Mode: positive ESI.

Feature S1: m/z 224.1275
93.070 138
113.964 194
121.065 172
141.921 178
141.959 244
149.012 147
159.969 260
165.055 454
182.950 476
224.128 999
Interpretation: Best ion formula, uncertain: C12H18NO3+. This scan alone may not settle the call. Retention time: 2.1 min.

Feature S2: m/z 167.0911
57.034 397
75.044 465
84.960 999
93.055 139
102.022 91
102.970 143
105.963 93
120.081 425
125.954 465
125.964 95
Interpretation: Small ions: 93.055 C3H9O3+, 75.044 C3H7O2+. Retention time: 2.3 min.

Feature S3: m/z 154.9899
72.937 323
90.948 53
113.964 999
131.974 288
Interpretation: Reads as inorganic or metal-containing ion. Estimated probability 0.80. Retention time: 2.3 min.

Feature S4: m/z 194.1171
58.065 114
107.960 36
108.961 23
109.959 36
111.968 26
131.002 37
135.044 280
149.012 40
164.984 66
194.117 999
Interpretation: Best ion formula, uncertain: C11H16NO2+. Estimated probability 0.64. Retention time: 2.1 min.
Peaks:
  58.065 C3H8N+
  135.044 C8H7O2+ (C3H9N lost)
  194.117 C11H16NO2+ (precursor)
Chance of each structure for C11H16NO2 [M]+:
  (4-carboxyphenyl)methyl-trimethylazanium, C[N+](C)(C)Cc1ccc(C(=O)O)cc1, p=0.30
  (3-carboxyphenyl)methyl-trimethylazanium, C[N+](C)(C)Cc1cccc(C(=O)O)c1, p=0.20
  none of these, p=0.50

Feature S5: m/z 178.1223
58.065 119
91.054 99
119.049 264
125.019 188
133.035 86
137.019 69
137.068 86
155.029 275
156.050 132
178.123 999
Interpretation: Best ion formula, uncertain: C11H16NO+. Retention time: 2.3 min.

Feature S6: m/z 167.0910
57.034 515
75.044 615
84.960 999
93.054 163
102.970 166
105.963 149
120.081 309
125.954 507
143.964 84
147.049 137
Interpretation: Small ions: 93.054 C3H9O3+, 75.044 C3H7O2+. Retention time: 2.2 min.

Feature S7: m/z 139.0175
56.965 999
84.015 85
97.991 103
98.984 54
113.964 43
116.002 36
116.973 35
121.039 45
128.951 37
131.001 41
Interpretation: Likely calcium adduct ion: CaC4H7N2O+. Estimated probability 0.92. Retention time: 2.4 min.

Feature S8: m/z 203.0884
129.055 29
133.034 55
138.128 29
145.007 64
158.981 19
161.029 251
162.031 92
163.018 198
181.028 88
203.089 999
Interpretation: Best ion formula, uncertain: C7H16NaO5+. Another ion of the same compound would help confirm this. Retention time: 2.2 min.

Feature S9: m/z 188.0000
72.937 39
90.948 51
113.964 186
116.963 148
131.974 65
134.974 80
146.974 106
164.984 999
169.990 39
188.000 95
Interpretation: Reads as inorganic or metal-containing ion. Estimated probability 0.80. Retention time: 2.3 min.

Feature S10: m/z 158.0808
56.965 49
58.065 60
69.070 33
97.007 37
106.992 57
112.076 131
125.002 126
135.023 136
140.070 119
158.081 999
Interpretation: Ion formula C7H12NO3+; adduct and structure open. This scan alone may not settle the call. Retention time: 2.2 min.

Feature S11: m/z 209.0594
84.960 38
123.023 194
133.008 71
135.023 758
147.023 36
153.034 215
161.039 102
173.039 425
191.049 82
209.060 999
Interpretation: Best ion formula, uncertain: C14H9O2+. This scan alone may not settle the call. Estimated probability 0.69. Retention time: 2.4 min.

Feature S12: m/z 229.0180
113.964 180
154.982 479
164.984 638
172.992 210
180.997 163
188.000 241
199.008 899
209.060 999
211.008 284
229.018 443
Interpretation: Likely iron adduct ion: FeC5H17O4S+. This scan alone may not settle the call. Estimated probability 0.87. Retention time: 2.2 min.

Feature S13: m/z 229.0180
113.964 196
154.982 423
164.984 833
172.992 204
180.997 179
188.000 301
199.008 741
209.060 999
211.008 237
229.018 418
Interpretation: Likely iron adduct ion: FeC5H17O4S+. This scan alone may not settle the call. Estimated probability 0.87. Retention time: 2.4 min.

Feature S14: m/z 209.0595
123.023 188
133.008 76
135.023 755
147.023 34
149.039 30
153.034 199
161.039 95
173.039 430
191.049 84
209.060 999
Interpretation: Precursor loses H2O to 191.049, 2 H2O to 173.039. Formula candidates: C14H9O2+ (78% of fragment height). Retention time: 2.2 min.

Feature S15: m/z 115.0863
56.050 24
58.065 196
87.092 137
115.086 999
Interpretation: Tentatively 1,3-Dimethyl-2-imidazolidinone, CN1CCN(C)C1=O (C5H10N2O, [M+H]+). Estimated probability 0.68. Retention time: 2.2 min.
Peaks:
  56.050 C3H6N+ (C2H5NO lost)
  58.065 C3H8N+ (C2H3NO lost)
  87.092 C4H11N2+ (CO lost)
  115.086 C5H11N2O+ (precursor)
Chance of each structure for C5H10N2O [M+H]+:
  1,3-Dimethyl-2-imidazolidinone, CN1CCN(C)C1=O, p=0.68
  1-methylpiperazin-2-one, CN1CCNCC1=O, p=0.07
  none of these, p=0.25

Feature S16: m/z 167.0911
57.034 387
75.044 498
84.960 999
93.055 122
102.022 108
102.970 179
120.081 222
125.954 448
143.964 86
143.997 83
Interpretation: Small ions: 93.055 C3H9O3+, 75.044 C3H7O2+. Retention time: 2.4 min.

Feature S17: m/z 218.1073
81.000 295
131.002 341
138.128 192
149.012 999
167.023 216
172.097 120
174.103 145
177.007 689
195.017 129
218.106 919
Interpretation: Small ions: 138.128 C9H16N+. Retention time: 2.4 min.

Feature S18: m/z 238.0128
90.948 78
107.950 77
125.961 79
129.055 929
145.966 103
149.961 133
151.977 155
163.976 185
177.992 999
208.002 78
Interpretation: Reads as inorganic or metal-containing ion. Estimated probability 0.80. Retention time: 2.3 min.

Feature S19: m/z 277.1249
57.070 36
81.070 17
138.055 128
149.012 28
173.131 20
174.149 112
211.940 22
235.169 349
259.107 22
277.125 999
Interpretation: Ion formula C10H22NaO7+; adduct and structure open. Another ion of the same compound would help confirm this. Retention time: 2.3 min.

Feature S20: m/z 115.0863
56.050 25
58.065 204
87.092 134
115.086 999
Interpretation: Tentatively 1,3-Dimethyl-2-imidazolidinone, CN1CCN(C)C1=O (C5H10N2O, [M+H]+). Estimated probability 0.68. Retention time: 2.4 min.
Peaks:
  56.050 C3H6N+ (C2H5NO lost)
  58.065 C3H8N+ (C2H3NO lost)
  87.092 C4H11N2+ (CO lost)
  115.086 C5H11N2O+ (precursor)
Chance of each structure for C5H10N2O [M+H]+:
  1,3-Dimethyl-2-imidazolidinone, CN1CCN(C)C1=O, p=0.68
  1-methylpiperazin-2-one, CN1CCNCC1=O, p=0.07
  none of these, p=0.25

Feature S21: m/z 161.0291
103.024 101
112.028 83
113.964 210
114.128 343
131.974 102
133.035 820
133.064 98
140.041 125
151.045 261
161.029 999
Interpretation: Precursor loses CO to 133.035. Retention time: 2.2 min.

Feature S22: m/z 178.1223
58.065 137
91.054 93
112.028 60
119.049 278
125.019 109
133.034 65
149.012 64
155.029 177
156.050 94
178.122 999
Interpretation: Best ion formula, uncertain: C11H16NO+. Retention time: 2.1 min.

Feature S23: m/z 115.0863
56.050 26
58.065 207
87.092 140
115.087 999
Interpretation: Tentatively 1,3-Dimethyl-2-imidazolidinone, CN1CCN(C)C1=O (C5H10N2O, [M+H]+). Estimated probability 0.68. Retention time: 2.3 min.
Peaks:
  56.050 C3H6N+ (C2H5NO lost)
  58.065 C3H8N+ (C2H3NO lost)
  87.092 C4H11N2+ (CO lost)
  115.087 C5H11N2O+ (precursor)
Chance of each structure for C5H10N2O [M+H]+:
  1,3-Dimethyl-2-imidazolidinone, CN1CCN(C)C1=O, p=0.68
  1-methylpiperazin-2-one, CN1CCNCC1=O, p=0.07
  none of these, p=0.25

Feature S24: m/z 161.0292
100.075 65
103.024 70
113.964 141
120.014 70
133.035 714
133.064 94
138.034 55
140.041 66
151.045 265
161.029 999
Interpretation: Precursor loses CO to 133.035. Retention time: 2.3 min.

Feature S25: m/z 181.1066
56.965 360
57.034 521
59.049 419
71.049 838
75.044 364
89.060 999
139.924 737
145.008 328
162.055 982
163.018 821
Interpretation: Best ion formula, uncertain: C7H17O5+. This scan alone may not settle the call. Some main peaks are unassigned, so the spectrum may be mixed. Retention time: 2.3 min.

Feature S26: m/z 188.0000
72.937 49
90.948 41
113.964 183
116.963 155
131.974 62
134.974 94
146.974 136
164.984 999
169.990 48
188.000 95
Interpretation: Reads as inorganic or metal-containing ion. Estimated probability 0.80. Retention time: 2.1 min.

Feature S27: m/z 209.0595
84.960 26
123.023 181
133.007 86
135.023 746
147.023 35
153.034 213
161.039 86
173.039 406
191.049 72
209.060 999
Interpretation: Likely calcium adduct ion: CaC8H13N2O2+. This scan alone may not settle the call. Estimated probability 0.81. Retention time: 2.3 min.

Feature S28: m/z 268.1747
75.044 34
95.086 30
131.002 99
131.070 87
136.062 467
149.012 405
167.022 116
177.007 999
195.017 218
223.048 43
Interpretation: Small ions: 136.062 C5H6N5+. Commonly read as 136.062 (protonated adenine), though other structures fit. Retention time: 2.1 min.

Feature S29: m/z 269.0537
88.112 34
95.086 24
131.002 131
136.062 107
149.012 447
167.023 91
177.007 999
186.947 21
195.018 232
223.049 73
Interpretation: Reads as metal adduct ion. Estimated probability 0.77. Retention time: 2.1 min.

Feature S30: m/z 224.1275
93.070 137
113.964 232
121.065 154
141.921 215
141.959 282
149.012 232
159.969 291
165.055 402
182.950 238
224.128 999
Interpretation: Ion formula C12H18NO3+; adduct and structure open. This scan alone may not settle the call. Some main peaks are unassigned, so the spectrum may be mixed. Retention time: 2.3 min.

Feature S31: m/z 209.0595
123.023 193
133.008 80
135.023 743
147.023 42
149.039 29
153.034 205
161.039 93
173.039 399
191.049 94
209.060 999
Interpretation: Precursor loses H2O to 191.049, 2 H2O to 173.039. Formula candidates: C14H9O2+ (85% of fragment height). Retention time: 2.2 min.

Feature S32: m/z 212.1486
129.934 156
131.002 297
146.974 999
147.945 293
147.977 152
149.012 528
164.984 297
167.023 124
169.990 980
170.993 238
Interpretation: Ion formula C8H22NO5+; adduct and structure open. Another ion of the same compound would help confirm this. Some main peaks are unassigned, so the spectrum may be mixed. Retention time: 2.4 min.

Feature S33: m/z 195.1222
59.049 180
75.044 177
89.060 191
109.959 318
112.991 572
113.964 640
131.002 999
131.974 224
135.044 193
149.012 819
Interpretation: Best ion formula, uncertain: C8H19O5+. Some main peaks are unassigned, so the spectrum may be mixed. Retention time: 2.2 min.

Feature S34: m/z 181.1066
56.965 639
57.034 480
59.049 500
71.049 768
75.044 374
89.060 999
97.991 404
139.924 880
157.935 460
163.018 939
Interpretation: C7H17O5+; most likely C7H16O5 as [M+H]+. No structure assigned. Some main peaks are unassigned, so the spectrum may be mixed. Retention time: 2.4 min.

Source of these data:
Organism: Ceratotherium simum
Mass spectrometer: Q Exactive
Material: feces
Extract: 50% methanol
Method: LC-MS/MS, Q Exactive, DDA
Data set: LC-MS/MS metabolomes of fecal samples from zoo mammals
